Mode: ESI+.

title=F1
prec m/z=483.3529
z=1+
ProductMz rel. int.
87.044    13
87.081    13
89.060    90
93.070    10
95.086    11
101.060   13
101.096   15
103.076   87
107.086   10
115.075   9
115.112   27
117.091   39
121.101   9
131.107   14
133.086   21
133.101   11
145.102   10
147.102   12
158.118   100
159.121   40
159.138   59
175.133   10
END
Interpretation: Likely formula C24H50O9 ([M+H]+, ion C24H51O9+). Eluted at 8.7 min.
Fragment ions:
m/z 87.044 C4H7O2+
m/z 87.081 C5H11O+
m/z 89.060 C4H9O2+
m/z 93.070 C7H9+
m/z 95.086 C7H11+
m/z 101.060 C5H9O2+
m/z 101.096 C6H13O+
m/z 103.076 C5H11O2+
m/z 107.086 C8H11+
m/z 115.075 C6H11O2+
m/z 115.112 C7H15O+
m/z 117.091 C6H13O2+
m/z 121.101 C9H13+
m/z 131.107 C7H15O2+
m/z 145.102 C11H13+
m/z 147.102 C7H15O3+
m/z 159.138 C9H19O2+
m/z 175.133 C9H19O3+

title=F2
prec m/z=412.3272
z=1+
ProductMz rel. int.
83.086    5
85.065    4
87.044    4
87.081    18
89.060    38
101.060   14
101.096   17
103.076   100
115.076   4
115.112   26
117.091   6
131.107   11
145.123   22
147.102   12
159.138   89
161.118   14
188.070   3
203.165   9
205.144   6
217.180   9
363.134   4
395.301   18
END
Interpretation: Likely formula C20H42O7 ([M+NH4]+, ion C20H46NO7+). Eluted at 8.7 min.
Fragment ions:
m/z 83.086 C6H11+
m/z 87.081 C5H11O+
m/z 89.060 C4H9O2+
m/z 101.060 C5H9O2+
m/z 101.096 C6H13O+
m/z 103.076 C5H11O2+
m/z 115.112 C7H15O+
m/z 117.091 C6H13O2+
m/z 131.107 C7H15O2+
m/z 145.123 C8H17O2+
m/z 147.102 C7H15O3+
m/z 159.138 C9H19O2+
m/z 161.118 C8H17O3+
m/z 203.165 C11H23O3+
m/z 205.144 C10H21O4+
m/z 217.180 C12H25O3+ loss of C8H21NO4
m/z 395.301 C20H43O7+ loss of NH3

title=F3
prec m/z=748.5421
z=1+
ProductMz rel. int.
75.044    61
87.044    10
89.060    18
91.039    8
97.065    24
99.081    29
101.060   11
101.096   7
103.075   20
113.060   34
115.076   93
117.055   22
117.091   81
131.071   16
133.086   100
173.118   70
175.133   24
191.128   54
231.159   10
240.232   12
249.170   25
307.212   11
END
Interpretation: Likely formula C36H74O14 ([M+NH4]+, ion C36H78NO14+). Eluted at 8.8 min.
Fragment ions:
m/z 75.044 C3H7O2+
m/z 87.044 C4H7O2+
m/z 89.060 C4H9O2+
m/z 91.039 C3H7O3+
m/z 97.065 C6H9O+
m/z 99.081 C6H11O+
m/z 101.060 C5H9O2+
m/z 101.096 C6H13O+
m/z 103.075 C5H11O2+
m/z 113.060 C6H9O2+
m/z 115.076 C6H11O2+
m/z 117.055 C5H9O3+
m/z 117.091 C6H13O2+
m/z 131.071 C6H11O3+
m/z 173.118 C9H17O3+
m/z 175.133 C9H19O3+
m/z 191.128 C9H19O4+
m/z 231.159 C12H23O4+
m/z 240.232 C15H30NO+
m/z 249.170 C12H25O5+
m/z 307.212 C15H31O6+

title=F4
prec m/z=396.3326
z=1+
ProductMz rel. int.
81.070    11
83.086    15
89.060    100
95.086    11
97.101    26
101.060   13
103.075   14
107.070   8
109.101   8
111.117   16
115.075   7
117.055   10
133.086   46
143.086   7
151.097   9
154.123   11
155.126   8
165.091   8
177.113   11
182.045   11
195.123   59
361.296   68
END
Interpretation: Likely formula C20H42O6 ([M+NH4]+, ion C20H46NO6+). Eluted at 8.8 min.
Possible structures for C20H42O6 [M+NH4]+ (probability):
CCCCCCCCCCC(O)COCCOCCOCCOCCO (0.23)
OCCCCCCCCCCCCOCCOCCOCCOCCO (0.06)
none of these (0.71)
Fragment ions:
m/z 81.070 C6H9+
m/z 83.086 C6H11+
m/z 89.060 C4H9O2+
m/z 95.086 C7H11+
m/z 97.101 C7H13+
m/z 101.060 C5H9O2+
m/z 103.075 C5H11O2+
m/z 107.070 C4H11O3+
m/z 109.101 C8H13+
m/z 111.117 C8H15+
m/z 115.075 C6H11O2+
m/z 117.055 C5H9O3+
m/z 143.086 C11H11+
m/z 151.097 C6H15O4+
m/z 154.123 C9H16NO+
m/z 165.091 C10H13O2+
m/z 177.113 C8H17O4+
m/z 195.123 C8H19O5+
m/z 361.296 C20H41O5+ loss of H2O + NH3

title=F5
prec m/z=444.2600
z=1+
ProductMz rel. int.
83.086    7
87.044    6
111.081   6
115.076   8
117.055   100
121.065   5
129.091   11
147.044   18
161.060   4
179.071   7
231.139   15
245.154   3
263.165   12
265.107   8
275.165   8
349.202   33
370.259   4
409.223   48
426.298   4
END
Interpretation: Likely formula C22H34O8 ([M+NH4]+, ion C22H38NO8+). Eluted at 8.8 min.
Fragment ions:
m/z 83.086 C6H11+
m/z 87.044 C4H7O2+
m/z 111.081 C7H11O+
m/z 115.076 C6H11O2+
m/z 117.055 C5H9O3+
m/z 121.065 C8H9O+
m/z 129.091 C7H13O2+
m/z 147.044 C9H7O2+
m/z 161.060 C10H9O2+
m/z 179.071 C10H11O3+
m/z 231.139 C15H19O2+
m/z 263.165 C16H23O3+ loss of C6H15NO5
m/z 349.202 C20H29O5+ loss of C2H9NO3
m/z 409.223 C22H33O7+ loss of H2O + NH3

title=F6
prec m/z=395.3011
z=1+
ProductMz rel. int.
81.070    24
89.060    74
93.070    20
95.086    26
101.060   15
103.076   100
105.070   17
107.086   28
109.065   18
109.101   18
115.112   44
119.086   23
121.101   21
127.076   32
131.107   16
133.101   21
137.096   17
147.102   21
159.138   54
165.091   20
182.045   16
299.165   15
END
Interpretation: Likely formula C20H42O7 ([M+H]+, ion C20H43O7+). Eluted at 8.9 min.
Fragment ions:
m/z 81.070 C6H9+
m/z 89.060 C4H9O2+
m/z 93.070 C7H9+
m/z 95.086 C7H11+
m/z 101.060 C5H9O2+
m/z 103.076 C5H11O2+
m/z 105.070 C8H9+
m/z 107.086 C8H11+
m/z 109.065 C7H9O+
m/z 109.101 C8H13+
m/z 115.112 C7H15O+
m/z 119.086 C9H11+
m/z 121.101 C9H13+
m/z 127.076 C7H11O2+
m/z 131.107 C7H15O2+
m/z 137.096 C9H13O+
m/z 147.102 C7H15O3+
m/z 159.138 C9H19O2+
m/z 165.091 C10H13O2+

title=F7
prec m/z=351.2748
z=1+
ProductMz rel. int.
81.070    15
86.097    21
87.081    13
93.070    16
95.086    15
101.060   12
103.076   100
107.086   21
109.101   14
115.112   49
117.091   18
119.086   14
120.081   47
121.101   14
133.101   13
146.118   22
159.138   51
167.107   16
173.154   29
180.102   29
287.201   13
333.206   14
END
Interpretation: Fragments with one fitting formula: 173.154 C10H21O2+, 159.138 C9H19O2+, 146.118 C7H16NO2+, 121.101 C9H13+, 120.081 C8H10N+, 119.086 C9H11+, 117.091 C6H13O2+, 115.112 C7H15O+, 109.101 C8H13+, 107.086 C8H11+, 103.076 C5H11O2+, 101.060 C5H9O2+, 95.086 C7H11+, 93.070 C7H9+, 87.081 C5H11O+, 86.097 C5H12N+, 81.070 C6H9+. Eluted at 8.9 min.

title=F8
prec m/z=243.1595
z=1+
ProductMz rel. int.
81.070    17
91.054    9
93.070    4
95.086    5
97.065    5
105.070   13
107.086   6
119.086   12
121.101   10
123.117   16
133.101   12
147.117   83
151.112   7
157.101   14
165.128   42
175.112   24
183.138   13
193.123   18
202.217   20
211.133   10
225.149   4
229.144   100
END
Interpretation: A weak lead: FA 12:2;O2 methyl ester, C13H22O4, [M+H]+. Eluted at 8.9 min.
Fragment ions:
m/z 81.070 C6H9+ loss of C7H14O4
m/z 91.054 C7H7+ loss of C6H16O4
m/z 93.070 C7H9+ loss of C6H14O4
m/z 95.086 C7H11+ loss of C6H12O4
m/z 97.065 C6H9O+ loss of C7H14O3
m/z 105.070 C8H9+ loss of C5H14O4
m/z 107.086 C8H11+ loss of C5H12O4
m/z 119.086 C9H11+ loss of C4H12O4
m/z 121.101 C9H13+ loss of C4H10O4
m/z 123.117 C9H15+ loss of C4H8O4
m/z 147.117 C11H15+ loss of C2H8O4
m/z 151.112 C10H15O+ loss of C3H8O3
m/z 157.101 C12H13+ loss of CH10O4
m/z 165.128 C11H17O+ loss of C2H6O3
m/z 175.112 C12H15O+ loss of CH8O3
m/z 183.138 C11H19O2+ loss of C2H4O2
m/z 193.123 C12H17O2+ loss of CH6O2
m/z 211.133 C12H19O3+ loss of CH4O
m/z 225.149 C13H21O3+ loss of H2O
m/z 229.144 C12H21O4+ loss of CH2

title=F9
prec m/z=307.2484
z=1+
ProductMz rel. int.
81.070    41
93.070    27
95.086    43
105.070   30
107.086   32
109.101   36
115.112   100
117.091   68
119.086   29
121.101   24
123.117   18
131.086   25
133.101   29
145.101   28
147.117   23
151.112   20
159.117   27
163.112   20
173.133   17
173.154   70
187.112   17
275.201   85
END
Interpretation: Likely formula C16H34O5 ([M+H]+, ion C16H35O5+). A better scan would help confirm this. Eluted at 8.9 min.
Possible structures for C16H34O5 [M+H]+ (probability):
CCCCOCC(C)OCC(C)OCC(C)OCC(C)O (0.19)
2-[2-[2-(2-butoxypropoxy)propoxy]propoxy]propan-1-ol, CCCCOC(C)COC(C)COC(C)COC(C)CO (0.06)
none of these (0.75)
Fragment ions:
m/z 81.070 C6H9+
m/z 93.070 C7H9+
m/z 95.086 C7H11+
m/z 105.070 C8H9+
m/z 107.086 C8H11+
m/z 109.101 C8H13+ loss of C8H22O5
m/z 115.112 C7H15O+ loss of C9H20O4
m/z 117.091 C6H13O2+ loss of C10H22O3
m/z 119.086 C9H11+ loss of C7H24O5
m/z 121.101 C9H13+ loss of C7H22O5
m/z 123.117 C9H15+ loss of C7H20O5
m/z 131.086 C10H11+ loss of C6H24O5
m/z 145.101 C11H13+ loss of C5H22O5
m/z 147.117 C11H15+ loss of C5H20O5
m/z 151.112 C10H15O+ loss of C6H20O4
m/z 159.117 C12H15+ loss of C4H20O5
m/z 163.112 C11H15O+ loss of C5H20O4
m/z 173.154 C10H21O2+ loss of C6H14O3

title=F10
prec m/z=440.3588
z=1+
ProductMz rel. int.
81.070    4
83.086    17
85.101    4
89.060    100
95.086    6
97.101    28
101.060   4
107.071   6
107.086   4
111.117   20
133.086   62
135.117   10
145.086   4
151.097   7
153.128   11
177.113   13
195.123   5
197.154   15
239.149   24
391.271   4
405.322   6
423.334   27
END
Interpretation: Likely formula C22H46O7 ([M+NH4]+, ion C22H50NO7+). Eluted at 9.0 min.
Possible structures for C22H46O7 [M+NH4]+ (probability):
OCCCCCCCCCCCCOCCOCCOCCOCCOCCO (0.21)
CCCCCCCCCCC(O)COCCOCCOCCOCCOCCO (0.05)
none of these (0.74)
Fragment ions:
m/z 83.086 C6H11+
m/z 89.060 C4H9O2+
m/z 95.086 C7H11+
m/z 97.101 C7H13+
m/z 107.071 C4H11O3+
m/z 111.117 C8H15+
m/z 135.117 C10H15+
m/z 145.086 C7H13O3+
m/z 151.097 C6H15O4+
m/z 153.128 C10H17O+
m/z 177.113 C8H17O4+
m/z 195.123 C8H19O5+
m/z 197.154 C12H21O2+
m/z 239.149 C10H23O6+
m/z 405.322 C22H45O6+ loss of H2O + NH3

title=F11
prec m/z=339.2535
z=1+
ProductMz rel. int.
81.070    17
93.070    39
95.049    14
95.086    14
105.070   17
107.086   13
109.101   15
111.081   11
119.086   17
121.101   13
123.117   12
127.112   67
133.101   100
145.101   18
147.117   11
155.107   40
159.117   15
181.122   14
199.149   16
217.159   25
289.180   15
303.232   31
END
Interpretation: Likely formula C20H34O4 ([M+H]+, ion C20H35O4+). Eluted at 9.0 min.
Fragment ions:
m/z 81.070 C6H9+
m/z 93.070 C7H9+
m/z 95.049 C6H7O+
m/z 95.086 C7H11+
m/z 105.070 C8H9+
m/z 107.086 C8H11+
m/z 109.101 C8H13+
m/z 111.081 C7H11O+
m/z 119.086 C9H11+
m/z 121.101 C9H13+
m/z 123.117 C9H15+
m/z 127.112 C8H15O+
m/z 145.101 C11H13+ loss of C9H22O4
m/z 147.117 C11H15+ loss of C9H20O4
m/z 155.107 C9H15O2+ loss of C11H20O2
m/z 159.117 C12H15+ loss of C8H20O4
m/z 181.122 C11H17O2+ loss of C9H18O2
m/z 303.232 C20H31O2+ loss of 2 H2O

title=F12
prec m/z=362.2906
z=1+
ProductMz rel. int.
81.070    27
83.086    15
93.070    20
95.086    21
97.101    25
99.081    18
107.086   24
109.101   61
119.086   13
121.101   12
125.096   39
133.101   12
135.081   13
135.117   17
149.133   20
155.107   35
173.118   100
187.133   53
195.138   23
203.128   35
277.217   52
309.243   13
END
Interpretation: Likely formula C19H36O5 ([M+NH4]+, ion C19H40NO5+). Eluted at 9.1 min.
Fragment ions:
m/z 81.070 C6H9+
m/z 83.086 C6H11+
m/z 93.070 C7H9+
m/z 95.086 C7H11+
m/z 97.101 C7H13+
m/z 99.081 C6H11O+
m/z 107.086 C8H11+
m/z 109.101 C8H13+
m/z 119.086 C9H11+
m/z 121.101 C9H13+
m/z 125.096 C8H13O+
m/z 135.081 C9H11O+
m/z 135.117 C10H15+
m/z 149.133 C11H17+
m/z 155.107 C9H15O2+
m/z 173.118 C9H17O3+ loss of C10H23NO2
m/z 187.133 C10H19O3+ loss of C9H21NO2
m/z 195.138 C12H19O2+ loss of C7H21NO3
m/z 203.128 C10H19O4+ loss of C9H21NO
m/z 277.217 C18H29O2+ loss of CH11NO3
m/z 309.243 C19H33O3+ loss of 2 H2O + NH3

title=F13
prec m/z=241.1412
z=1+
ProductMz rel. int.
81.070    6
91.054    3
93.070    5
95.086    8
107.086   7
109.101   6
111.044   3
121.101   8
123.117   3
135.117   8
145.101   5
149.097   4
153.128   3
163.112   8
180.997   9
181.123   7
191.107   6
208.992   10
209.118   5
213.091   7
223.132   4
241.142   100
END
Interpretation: Likely formula C11H22O4 ([M+Na]+, ion C11H22NaO4+). This ion alone may not settle the call. Eluted at 9.1 min.
Fragment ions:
m/z 81.070 C6H9+ loss of C5H13NaO4
m/z 91.054 C7H7+ loss of C4H15NaO4
m/z 93.070 C7H9+ loss of C4H13NaO4
m/z 95.086 C7H11+ loss of C4H11NaO4
m/z 107.086 C8H11+ loss of C3H11NaO4
m/z 109.101 C8H13+ loss of C3H9NaO4
m/z 111.044 C6H7O2+ loss of C5H15NaO2
m/z 121.101 C9H13+ loss of C2H9NaO4
m/z 123.117 C9H15+ loss of C2H7NaO4
m/z 135.117 C10H15+ loss of CH7NaO4
m/z 145.101 C11H13+ loss of H9NaO4
m/z 149.097 C10H13O+ loss of CH9NaO3
m/z 153.128 C10H17O+ loss of CH5NaO3
m/z 163.112 C11H15O+ loss of H7NaO3
m/z 181.123 C11H17O2+ loss of H5NaO2
m/z 223.132 C11H20NaO3+ loss of H2O
m/z 241.142 C11H22NaO4+ (precursor)

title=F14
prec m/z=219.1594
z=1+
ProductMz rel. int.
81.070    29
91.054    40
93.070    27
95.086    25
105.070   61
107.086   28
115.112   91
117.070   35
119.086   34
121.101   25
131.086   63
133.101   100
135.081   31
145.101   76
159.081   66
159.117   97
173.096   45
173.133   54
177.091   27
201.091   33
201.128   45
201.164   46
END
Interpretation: Likely formula C11H22O4 ([M+H]+, ion C11H23O4+). Eluted at 9.1 min.
Fragment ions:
m/z 81.070 C6H9+ loss of C5H14O4
m/z 91.054 C7H7+ loss of C4H16O4
m/z 93.070 C7H9+ loss of C4H14O4
m/z 95.086 C7H11+ loss of C4H12O4
m/z 105.070 C8H9+ loss of C3H14O4
m/z 107.086 C8H11+ loss of C3H12O4
m/z 115.112 C7H15O+ loss of C4H8O3
m/z 117.070 C9H9+ loss of C2H14O4
m/z 119.086 C9H11+ loss of C2H12O4
m/z 121.101 C9H13+ loss of C2H10O4
m/z 131.086 C10H11+ loss of CH12O4
m/z 135.081 C9H11O+ loss of C2H12O3

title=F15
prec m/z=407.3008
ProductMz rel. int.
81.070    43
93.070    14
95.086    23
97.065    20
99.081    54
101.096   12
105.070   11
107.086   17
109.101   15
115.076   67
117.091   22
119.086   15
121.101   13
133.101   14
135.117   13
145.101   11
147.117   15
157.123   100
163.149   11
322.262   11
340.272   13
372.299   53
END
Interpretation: Likely formula C21H42O7 ([M+H]+, ion C21H43O7+). Eluted at 9.1 min.
Possible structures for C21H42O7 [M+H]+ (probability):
C=CCOCC(C)OCC(C)OCC(C)OCC(C)OCC(C)OCC(C)O (0.46)
none of these (0.54)
Fragment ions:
m/z 81.070 C6H9+
m/z 93.070 C7H9+
m/z 95.086 C7H11+
m/z 97.065 C6H9O+
m/z 99.081 C6H11O+
m/z 101.096 C6H13O+
m/z 105.070 C8H9+
m/z 107.086 C8H11+
m/z 109.101 C8H13+
m/z 115.076 C6H11O2+
m/z 117.091 C6H13O2+
m/z 119.086 C9H11+
m/z 121.101 C9H13+
m/z 135.117 C10H15+
m/z 145.101 C11H13+
m/z 147.117 C11H15+
m/z 157.123 C9H17O2+
m/z 163.149 C12H19+

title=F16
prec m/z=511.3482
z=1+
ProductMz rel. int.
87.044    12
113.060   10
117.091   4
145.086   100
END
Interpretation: Best ion formula, uncertain: C25H51O10+. This ion alone may not settle the call. Eluted at 9.2 min.
Fragment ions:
m/z 87.044 C4H7O2+
m/z 113.060 C6H9O2+
m/z 117.091 C6H13O2+
m/z 145.086 C7H13O3+

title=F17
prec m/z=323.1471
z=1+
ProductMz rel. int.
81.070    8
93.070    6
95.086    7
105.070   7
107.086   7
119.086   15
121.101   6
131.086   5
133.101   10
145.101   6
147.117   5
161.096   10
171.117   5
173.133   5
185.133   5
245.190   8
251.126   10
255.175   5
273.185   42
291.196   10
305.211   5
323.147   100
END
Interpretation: Likely formula C15H24O6 ([M+Na]+, ion C15H24NaO6+). Eluted at 9.2 min.
Fragment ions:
m/z 81.070 C6H9+
m/z 93.070 C7H9+
m/z 95.086 C7H11+
m/z 105.070 C8H9+
m/z 107.086 C8H11+
m/z 119.086 C9H11+
m/z 121.101 C9H13+
m/z 131.086 C10H11+ loss of C5H13NaO6
m/z 145.101 C11H13+ loss of C4H11NaO6
m/z 147.117 C11H15+ loss of C4H9NaO6
m/z 161.096 C11H13O+ loss of C4H11NaO5
m/z 171.117 C13H15+ loss of C2H9NaO6
m/z 173.133 C13H17+ loss of C2H7NaO6
m/z 185.133 C14H17+ loss of CH7NaO6
m/z 251.126 C12H20NaO4+ loss of C3H4O2
m/z 323.147 C15H24NaO6+ (precursor)

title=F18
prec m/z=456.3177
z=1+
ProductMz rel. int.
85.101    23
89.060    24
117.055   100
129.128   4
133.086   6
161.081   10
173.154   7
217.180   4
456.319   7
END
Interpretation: Likely CCCCCCOCCOCCOCCOCCOCCOCCOCC(=O)OC (C21H42O9, [M+NH4]+). Eluted at 9.3 min.
Possible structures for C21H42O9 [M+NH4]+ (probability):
CCCCCCOCCOCCOCCOCCOCCOCCOCC(=O)OC (0.74)
none of these (0.26)
Fragment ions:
m/z 85.101 C6H13+ (*CCCCCC)
m/z 89.060 C4H9O2+
m/z 117.055 C5H9O3+ (*CCOCC(=O)OC)
m/z 129.128 C8H17O+ (*CCOCCCCCC)
m/z 161.081 C7H13O4+ (*CCOCCOCC(=O)OC)
m/z 173.154 C10H21O2+ (*CCOCCOCCCCCC)
m/z 456.319 C21H46NO9+ (precursor)

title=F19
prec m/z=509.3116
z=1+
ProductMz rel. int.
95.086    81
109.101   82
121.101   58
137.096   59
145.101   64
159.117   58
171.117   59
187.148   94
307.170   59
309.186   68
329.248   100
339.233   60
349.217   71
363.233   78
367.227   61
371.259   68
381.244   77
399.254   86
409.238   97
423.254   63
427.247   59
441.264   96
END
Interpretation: Likely formula C28H44O8 ([M+H]+, ion C28H45O8+). Eluted at 9.3 min.
Fragment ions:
m/z 95.086 C7H11+
m/z 109.101 C8H13+
m/z 121.101 C9H13+
m/z 137.096 C9H13O+
m/z 145.101 C11H13+
m/z 159.117 C12H15+
m/z 171.117 C13H15+
m/z 187.148 C14H19+
m/z 329.248 C22H33O2+ loss of C6H12O6
m/z 363.233 C25H31O2+ loss of C3H14O6
m/z 371.259 C24H35O3+ loss of C4H10O5
m/z 381.244 C25H33O3+ loss of C3H12O5
m/z 399.254 C25H35O4+ loss of C3H10O4
m/z 409.238 C26H33O4+ loss of C2H12O4
m/z 423.254 C27H35O4+ loss of CH10O4
m/z 441.264 C27H37O5+ loss of CH8O3

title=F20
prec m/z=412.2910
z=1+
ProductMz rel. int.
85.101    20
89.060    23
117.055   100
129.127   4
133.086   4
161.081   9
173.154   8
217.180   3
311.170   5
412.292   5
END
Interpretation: Likely CCCCCCOCCOCCOCCOCCOCCOCC(=O)OC (C19H38O8, [M+NH4]+). Eluted at 9.3 min.
Possible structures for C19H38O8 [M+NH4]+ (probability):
CCCCCCOCCOCCOCCOCCOCCOCC(=O)OC (0.74)
none of these (0.26)
Fragment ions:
m/z 85.101 C6H13+ (*CCCCCC)
m/z 89.060 C4H9O2+
m/z 117.055 C5H9O3+ (*CCOCC(=O)OC)
m/z 161.081 C7H13O4+ (*CCOCCOCC(=O)OC)
m/z 173.154 C10H21O2+ (*CCOCCOCCCCCC)
m/z 311.170 C13H27O8+ (*OCCOCCOCCOCCOCCOCC(=O)OC)
m/z 412.292 C19H42NO8+ (precursor)

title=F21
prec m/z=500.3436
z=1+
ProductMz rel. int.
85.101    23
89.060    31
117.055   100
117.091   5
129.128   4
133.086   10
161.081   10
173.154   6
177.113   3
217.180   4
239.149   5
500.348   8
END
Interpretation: Tentatively CCCCCCOCCOCCOCCOCCOCCOCCOCCOCC(=O)OC (C23H46O10, [M+NH4]+). Eluted at 9.3 min.
Possible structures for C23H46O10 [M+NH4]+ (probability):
CCCCCCOCCOCCOCCOCCOCCOCCOCCOCC(=O)OC (0.63)
CCCCCCOCCOCCOCCOCCOCCOCCOCCOCCC(=O)O (0.05)
none of these (0.32)
Fragment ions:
m/z 85.101 C6H13+
m/z 89.060 C4H9O2+
m/z 117.055 C5H9O3+
m/z 117.091 C6H13O2+
m/z 129.128 C8H17O+
m/z 161.081 C7H13O4+
m/z 173.154 C10H21O2+
m/z 239.149 C10H23O6+
m/z 500.348 C23H50NO10+ (precursor)

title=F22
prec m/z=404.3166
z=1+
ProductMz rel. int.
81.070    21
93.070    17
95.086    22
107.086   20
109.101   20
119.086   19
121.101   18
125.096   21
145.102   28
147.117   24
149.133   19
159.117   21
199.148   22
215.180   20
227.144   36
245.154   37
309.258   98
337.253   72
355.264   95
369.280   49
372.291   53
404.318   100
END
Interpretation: Tentatively COC(=O)CCC(C)C1CCC2C3CCC4CC(N)CCC4(C)C3CC(=O)C12C or a related isomer (C25H41NO3, [M+H]+). Eluted at 9.3 min.
Possible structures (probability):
COC(=O)CCC(C)C1CCC2C3CCC4CC(N)CCC4(C)C3CC(=O)C12C as [M+H]+ (0.37)
COC(=O)CCC(C)C1CCC2C3CCC4CCCCC4(C)C3=CC(=O)C12C as [M+NH4]+ (0.09)
none of these (0.54)
Fragment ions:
m/z 81.070 C6H9+
m/z 93.070 C7H9+
m/z 95.086 C7H11+
m/z 107.086 C8H11+
m/z 109.101 C8H13+
m/z 119.086 C9H11+
m/z 121.101 C9H13+
m/z 125.096 C8H13O+
m/z 145.102 C11H13+
m/z 147.117 C11H15+
m/z 149.133 C11H17+
m/z 159.117 C12H15+
m/z 199.148 C15H19+
m/z 215.180 C16H23+ loss of C9H19NO3
m/z 245.154 C16H21O2+ loss of C9H21NO
m/z 309.258 C23H33+ loss of C2H9NO3
m/z 337.253 C24H33O+ loss of CH9NO2
m/z 355.264 C24H35O2+ loss of CH7NO
m/z 369.280 C25H37O2+ loss of H2O + NH3
m/z 372.291 C24H38NO2+ loss of CH4O
m/z 404.318 C25H42NO3+ (precursor)

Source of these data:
Source given for the study: environmental samples
Instrument: Q Exactive
Preparation in this study: Water and aerosol filter extracts cleaned up by PPL solid-phase extraction, analysed by non-targeted LC-MS/MS on a Q Exactive.
This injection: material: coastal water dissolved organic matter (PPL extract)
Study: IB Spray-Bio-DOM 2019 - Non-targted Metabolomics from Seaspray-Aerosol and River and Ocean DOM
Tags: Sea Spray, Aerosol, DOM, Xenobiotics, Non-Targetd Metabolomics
